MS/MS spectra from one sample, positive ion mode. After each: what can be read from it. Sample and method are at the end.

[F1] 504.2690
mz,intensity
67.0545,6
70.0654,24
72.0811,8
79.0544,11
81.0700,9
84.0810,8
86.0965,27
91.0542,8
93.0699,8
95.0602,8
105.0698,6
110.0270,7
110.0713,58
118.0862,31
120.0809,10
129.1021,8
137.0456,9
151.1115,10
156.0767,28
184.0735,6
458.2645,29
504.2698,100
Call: Mass differences fit CH2O2 to 458.2645. Small ions: 156.0767 C6H10N3O2+, 151.1115 C10H15O+, 137.0456 C5H5N4O+, 129.1021 C6H13N2O+, 120.0809 C8H10N+, 118.0862 C5H12NO2+, 110.0713 C5H8N3+, 105.0698 C8H9+, 95.0602 C5H7N2+, 93.0699 C7H9+, 91.0542 C7H7+, 86.0965 C5H12N+, 84.0810 C5H10N+, 81.0700 C6H9+, 79.0544 C6H7+, 72.0811 C4H10N+, 70.0654 C4H8N+, 67.0545 C5H7+. Formula candidates: C26H38N3O7+ (score 0.40, explains 92%). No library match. RT = 210 s

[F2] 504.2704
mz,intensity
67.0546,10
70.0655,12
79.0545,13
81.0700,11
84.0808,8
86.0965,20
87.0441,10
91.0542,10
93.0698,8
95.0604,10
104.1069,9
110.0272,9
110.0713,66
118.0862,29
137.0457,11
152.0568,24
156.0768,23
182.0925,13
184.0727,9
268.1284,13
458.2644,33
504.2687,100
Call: Mass differences fit CH2O2 to 458.2644. Small ions: 156.0768 C6H10N3O2+, 137.0457 C5H5N4O+, 118.0862 C5H12NO2+, 110.0713 C5H8N3+, 104.1069 C5H14NO+, 95.0604 C5H7N2+, 93.0698 C7H9+, 91.0542 C7H7+, 87.0441 C4H7O2+, 86.0965 C5H12N+, 84.0808 C5H10N+, 81.0700 C6H9+, 79.0545 C6H7+, 70.0655 C4H8N+, 67.0546 C5H7+. No formula scored well. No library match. RT = 233 s

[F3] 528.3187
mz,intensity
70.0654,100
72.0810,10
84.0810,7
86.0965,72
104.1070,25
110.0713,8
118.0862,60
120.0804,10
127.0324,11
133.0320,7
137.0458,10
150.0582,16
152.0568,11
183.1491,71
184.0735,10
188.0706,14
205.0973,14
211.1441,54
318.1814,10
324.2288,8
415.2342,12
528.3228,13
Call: Ion formula probably C28H42N5O5+. RT = 221 s.
Peaks: 528.3228 C28H42N5O5+ (precursor); 415.2342 C22H31N4O4+; 324.2288 C17H30N3O3+; 318.1814 C17H24N3O3+; 211.1441 C11H19N2O2+; 205.0973 C11H13N2O2+; 188.0706 C11H10NO2+; 183.1491 C10H19N2O+; 152.0568 C5H6N5O+; 137.0458 C5H5N4O+; 120.0804 C8H10N+; 118.0862 C5H12NO2+; 110.0713 C5H8N3+; 104.1070 C5H14NO+; 86.0965 C5H12N+; 84.0810 C5H10N+; 72.0810 C4H10N+; 70.0654 C4H8N+

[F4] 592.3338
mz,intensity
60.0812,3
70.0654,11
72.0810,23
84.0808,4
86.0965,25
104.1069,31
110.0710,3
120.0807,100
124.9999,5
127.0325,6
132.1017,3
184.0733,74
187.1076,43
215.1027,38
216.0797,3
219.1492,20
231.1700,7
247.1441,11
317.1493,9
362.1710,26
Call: Small ions: 120.0807 C8H10N+, 104.1069 C5H14NO+, 86.0965 C5H12N+, 72.0810 C4H10N+, 70.0654 C4H8N+. No formula scored well. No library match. RT = 220 s

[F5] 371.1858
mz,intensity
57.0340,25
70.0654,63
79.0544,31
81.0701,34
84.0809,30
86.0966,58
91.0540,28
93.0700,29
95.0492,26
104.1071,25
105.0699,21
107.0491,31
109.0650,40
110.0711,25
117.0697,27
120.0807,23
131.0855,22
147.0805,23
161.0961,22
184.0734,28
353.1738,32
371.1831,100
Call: Formula candidates: C15H27N6O3S+ (score 0.70, explains 100%). If right, neutral C15H26N6O3S, [M+H]+. Under C15H27N6O3S+: fragments: 353.1738 C15H25N6O2S+, 161.0961 C11H13O+, 147.0805 C10H11O+, 131.0855 C10H11+, 120.0807 C8H10N+, 117.0697 C9H9+, 110.0711 C5H8N3+, 109.0650 C7H9O+, 107.0491 C7H7O+, 105.0699 C8H9+, 104.1071 C5H14NO+, 95.0492 C6H7O+, 93.0700 C7H9+, 91.0540 C7H7+, 86.0966 C5H12N+, 84.0809 C5H10N+, 81.0701 C6H9+, 79.0544 C6H7+, 70.0654 C4H8N+, 57.0340 C3H5O+. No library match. RT = 217 s

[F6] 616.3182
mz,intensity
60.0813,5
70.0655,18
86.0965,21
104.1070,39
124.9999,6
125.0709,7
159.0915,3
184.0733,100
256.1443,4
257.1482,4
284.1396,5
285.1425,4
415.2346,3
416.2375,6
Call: Small ions: 125.0709 C6H9N2O+, 104.1070 C5H14NO+, 86.0965 C5H12N+, 70.0655 C4H8N+. No formula scored well. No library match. RT = 230 s

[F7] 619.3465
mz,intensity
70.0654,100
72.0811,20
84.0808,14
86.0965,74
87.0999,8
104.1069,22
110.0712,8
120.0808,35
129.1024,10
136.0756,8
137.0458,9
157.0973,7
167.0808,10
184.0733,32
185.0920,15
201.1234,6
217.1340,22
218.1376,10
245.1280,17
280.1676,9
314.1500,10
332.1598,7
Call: Small ions: 157.0973 C7H13N2O2+, 137.0458 C5H5N4O+, 136.0756 C8H10NO+, 129.1024 C6H13N2O+, 120.0808 C8H10N+, 110.0712 C5H8N3+, 104.1069 C5H14NO+, 86.0965 C5H12N+, 84.0808 C5H10N+, 72.0811 C4H10N+, 70.0654 C4H8N+. No formula scored well. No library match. RT = 209 s

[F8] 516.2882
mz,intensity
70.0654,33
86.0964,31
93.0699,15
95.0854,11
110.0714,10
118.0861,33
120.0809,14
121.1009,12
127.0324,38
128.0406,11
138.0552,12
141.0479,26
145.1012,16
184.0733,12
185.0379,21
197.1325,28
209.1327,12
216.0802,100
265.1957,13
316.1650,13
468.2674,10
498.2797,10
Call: Small ions: 145.1012 C11H13+, 138.0552 C7H8NO2+, 121.1009 C9H13+, 120.0809 C8H10N+, 118.0861 C5H12NO2+, 110.0714 C5H8N3+, 95.0854 C7H11+, 93.0699 C7H9+, 86.0964 C5H12N+, 70.0654 C4H8N+. Formula candidates: C28H42N3O4S+ (score 0.30, explains 100%). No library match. RT = 222 s

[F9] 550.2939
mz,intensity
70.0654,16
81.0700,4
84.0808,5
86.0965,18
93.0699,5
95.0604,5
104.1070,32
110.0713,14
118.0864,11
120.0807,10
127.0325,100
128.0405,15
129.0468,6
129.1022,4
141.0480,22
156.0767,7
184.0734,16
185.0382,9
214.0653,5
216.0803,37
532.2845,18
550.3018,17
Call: Mass differences fit H2O to 532.2845. Formula candidates: C28H44N3O6S+ (score 0.67, explains 97%). If right, neutral C28H43N3O6S, [M+H]+. Under C28H44N3O6S+: peaks explained: 532.2845 C28H42N3O5S+, 156.0767 C6H10N3O2+, 141.0480 C6H9N2S+, 129.1022 C6H13N2O+, 127.0325 C5H7N2S+, 120.0807 C8H10N+, 118.0864 C5H12NO2+, 110.0713 C5H8N3+, 104.1070 C5H14NO+, 95.0604 C5H7N2+, 93.0699 C7H9+, 86.0965 C5H12N+, 84.0808 C5H10N+, 81.0700 C6H9+, 70.0654 C4H8N+. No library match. RT = 226 s

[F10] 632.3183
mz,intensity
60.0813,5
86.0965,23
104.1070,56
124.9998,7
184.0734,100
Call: Formula candidates: C30H51NO11P+ (score 0.56, explains 100%); C35H47NNaO8+ (score 0.14, explains 100%). Under C30H51NO11P+: fragments: 184.0734 C5H15NO4P+, 124.9998 C2H6O4P+, 104.1070 C5H14NO+, 86.0965 C5H12N+, 60.0813 C3H10N+. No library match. RT = 228 s

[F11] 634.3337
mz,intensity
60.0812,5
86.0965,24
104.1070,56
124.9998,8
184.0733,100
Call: Ion formula probably C30H53NO11P+. RT = 228 s.
Peaks: 184.0733 C5H15NO4P+; 124.9998 C2H6O4P+; 104.1070 C5H14NO+; 86.0965 C5H12N+; 60.0812 C3H10N+

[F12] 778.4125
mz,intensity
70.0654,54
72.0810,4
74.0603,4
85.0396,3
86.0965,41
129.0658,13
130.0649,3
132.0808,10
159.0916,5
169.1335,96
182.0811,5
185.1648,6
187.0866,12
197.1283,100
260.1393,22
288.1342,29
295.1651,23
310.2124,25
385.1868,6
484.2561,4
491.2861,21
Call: Likely formula C40H55N7O9 ([M+H]+, ion C40H56N7O9+). A better scan would help confirm this. RT = 220 s.
Chance of each structure for C40H55N7O9 [M+H]+: CCC(C)C(N)C(=O)NC(C(=O)NC(Cc1ccc(O)cc1)C(=O)N1CCCC1C(=O)NC(Cc1c[nH]c2ccccc12)C(=O)NC(C(=O)O)C(C)O)C(C)C: 0.09; CC(C)CC(N)C(=O)NC(C(=O)NC(Cc1ccc(O)cc1)C(=O)N1CCCC1C(=O)NC(Cc1c[nH]c2ccccc12)C(=O)NC(C(=O)O)C(C)O)C(C)C (in silico): 0.04; not listed: 0.87
Peaks: 491.2861 C25H39N4O6+; 310.2124 C16H28N3O3+; 295.1651 C15H23N2O4+; 288.1342 C15H18N3O3+; 260.1393 C14H18N3O2+; 197.1283 C10H17N2O2+; 187.0866 C11H11N2O+; 185.1648 C10H21N2O+; 182.0811 C9H12NO3+; 169.1335 C9H17N2O+; 159.0916 C10H11N2+; 132.0808 C9H10N+; 129.0658 C5H9N2O2+; 86.0965 C5H12N+; 72.0810 C4H10N+; 70.0654 C4H8N+

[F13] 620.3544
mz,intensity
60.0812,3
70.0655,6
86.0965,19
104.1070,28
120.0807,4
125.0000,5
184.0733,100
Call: Ion formula probably C30H55NO10P+. A better scan would help confirm this. RT = 237 s.
Peaks: 184.0733 C5H15NO4P+; 125.0000 C2H6O4P+; 104.1070 C5H14NO+; 86.0965 C5H12N+; 70.0655 C4H8N+

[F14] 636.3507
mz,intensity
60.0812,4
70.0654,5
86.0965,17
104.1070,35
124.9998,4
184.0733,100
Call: Ion formula probably C30H55NO11P+. Likely class: Glycerophospholipids. RT = 221 s.
Peaks: 184.0733 C5H15NO4P+; 124.9998 C2H6O4P+; 104.1070 C5H14NO+; 86.0965 C5H12N+; 70.0654 C4H8N+

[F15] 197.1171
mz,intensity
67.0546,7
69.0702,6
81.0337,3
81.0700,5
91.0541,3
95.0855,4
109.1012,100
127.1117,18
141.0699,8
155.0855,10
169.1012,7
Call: The ion is C11H17O3+. A better scan would help confirm this. RT = 233 s.
Peaks: 127.1117 C8H15O+; 109.1012 C8H13+; 95.0855 C7H11+; 81.0700 C6H9+; 69.0702 C5H9+; 67.0546 C5H7+

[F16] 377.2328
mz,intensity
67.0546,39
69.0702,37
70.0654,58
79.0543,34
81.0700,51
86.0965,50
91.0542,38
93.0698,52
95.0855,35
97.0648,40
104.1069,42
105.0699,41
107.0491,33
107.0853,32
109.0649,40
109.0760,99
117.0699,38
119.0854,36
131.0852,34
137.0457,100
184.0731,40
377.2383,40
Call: Small ions: 137.0457 C5H5N4O+, 131.0852 C10H11+, 119.0854 C9H11+, 117.0699 C9H9+, 109.0760 C6H9N2+, 109.0649 C7H9O+, 107.0853 C8H11+, 107.0491 C7H7O+, 105.0699 C8H9+, 104.1069 C5H14NO+, 97.0648 C6H9O+, 95.0855 C7H11+, 93.0698 C7H9+, 91.0542 C7H7+, 86.0965 C5H12N+, 81.0700 C6H9+, 79.0543 C6H7+, 70.0654 C4H8N+, 69.0702 C5H9+, 67.0546 C5H7+. No formula scored well. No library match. RT = 212 s

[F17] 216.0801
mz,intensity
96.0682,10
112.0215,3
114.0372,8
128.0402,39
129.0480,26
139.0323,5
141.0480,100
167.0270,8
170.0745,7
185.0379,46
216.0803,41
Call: [M+H]+ of C8H13N3O2S; best candidate, uncertain: Ovothiol B, CNC(Cc1c(S)ncn1C)C(=O)O. Likely class: Carboxylic acids and derivatives. RT = 216 s.
Chance of each structure for C8H13N3O2S [M+H]+: Ovothiol B, CNC(Cc1c(S)ncn1C)C(=O)O: 0.56; not listed: 0.44
Peaks: 216.0803 C8H14N3O2S+ (precursor); 185.0379 C7H9N2O2S+; 170.0745 C7H12N3S+; 167.0270 C7H7N2OS+; 141.0480 C6H9N2S+; 139.0323 C6H7N2S+; 129.0480 C5H9N2S+; 114.0372 C5H8NS+

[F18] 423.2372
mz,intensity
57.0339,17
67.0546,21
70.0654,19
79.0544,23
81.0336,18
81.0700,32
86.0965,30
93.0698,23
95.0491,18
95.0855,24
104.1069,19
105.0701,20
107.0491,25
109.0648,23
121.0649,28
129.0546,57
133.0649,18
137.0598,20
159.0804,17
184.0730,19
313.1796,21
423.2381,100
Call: Small ions: 129.0546 C6H9O3+, 121.0649 C8H9O+, 109.0648 C7H9O+, 107.0491 C7H7O+, 105.0701 C8H9+, 104.1069 C5H14NO+, 95.0855 C7H11+, 95.0491 C6H7O+, 93.0698 C7H9+, 86.0965 C5H12N+, 81.0700 C6H9+, 81.0336 C5H5O+, 79.0544 C6H7+, 70.0654 C4H8N+, 67.0546 C5H7+, 57.0339 C3H5O+. No formula scored well. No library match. RT = 238 s

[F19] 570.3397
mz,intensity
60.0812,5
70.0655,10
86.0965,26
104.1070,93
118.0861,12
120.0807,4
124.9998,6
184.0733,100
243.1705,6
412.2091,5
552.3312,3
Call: Tentatively the lipid LPC 18:1;O3 (C26H52NO10P, [M+H]+). RT = 226 s.
Peaks: 412.2091 C17H35NO8P+; 184.0733 C5H15NO4P+; 124.9998 C2H6O4P+; 118.0861 C5H12NO2+; 104.1070 C5H14NO+; 86.0965 C5H12N+; 70.0655 C4H8N+; 60.0812 C3H10N+

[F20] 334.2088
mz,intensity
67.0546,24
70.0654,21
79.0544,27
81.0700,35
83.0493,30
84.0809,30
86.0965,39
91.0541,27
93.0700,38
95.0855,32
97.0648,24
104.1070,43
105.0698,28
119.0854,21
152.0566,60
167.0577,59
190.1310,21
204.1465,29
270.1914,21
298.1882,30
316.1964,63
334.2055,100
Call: Mass differences fit 2 H2O to 298.1882. Small ions: 119.0854 C9H11+, 105.0698 C8H9+, 104.1070 C5H14NO+, 97.0648 C6H9O+, 95.0855 C7H11+, 93.0700 C7H9+, 91.0541 C7H7+, 86.0965 C5H12N+, 84.0809 C5H10N+, 83.0493 C5H7O+, 81.0700 C6H9+, 79.0544 C6H7+, 70.0654 C4H8N+, 67.0546 C5H7+. No formula scored well. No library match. RT = 224 s

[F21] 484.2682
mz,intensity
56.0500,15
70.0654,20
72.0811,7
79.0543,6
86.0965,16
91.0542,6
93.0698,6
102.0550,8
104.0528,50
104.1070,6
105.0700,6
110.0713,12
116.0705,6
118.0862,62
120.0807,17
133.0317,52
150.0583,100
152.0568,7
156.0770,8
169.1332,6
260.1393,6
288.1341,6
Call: Small ions: 156.0770 C6H10N3O2+, 120.0807 C8H10N+, 118.0862 C5H12NO2+, 116.0705 C5H10NO2+, 110.0713 C5H8N3+, 105.0700 C8H9+, 104.1070 C5H14NO+, 102.0550 C4H8NO2+, 93.0698 C7H9+, 91.0542 C7H7+, 86.0965 C5H12N+, 79.0543 C6H7+, 72.0811 C4H10N+, 70.0654 C4H8N+, 56.0500 C3H6N+. No formula scored well. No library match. RT = 219 s

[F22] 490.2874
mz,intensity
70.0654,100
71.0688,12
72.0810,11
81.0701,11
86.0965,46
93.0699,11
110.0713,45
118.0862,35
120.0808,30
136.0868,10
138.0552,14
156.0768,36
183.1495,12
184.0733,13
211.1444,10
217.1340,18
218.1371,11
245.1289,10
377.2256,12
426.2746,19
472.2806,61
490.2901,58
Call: Small ions: 156.0768 C6H10N3O2+, 138.0552 C7H8NO2+, 136.0868 C7H10N3+, 120.0808 C8H10N+, 118.0862 C5H12NO2+, 110.0713 C5H8N3+, 93.0699 C7H9+, 86.0965 C5H12N+, 81.0701 C6H9+, 72.0810 C4H10N+, 70.0654 C4H8N+. No formula scored well. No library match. RT = 220 s

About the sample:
Source given for the study: environmental samples
Acquired on: Q Exactive
Method: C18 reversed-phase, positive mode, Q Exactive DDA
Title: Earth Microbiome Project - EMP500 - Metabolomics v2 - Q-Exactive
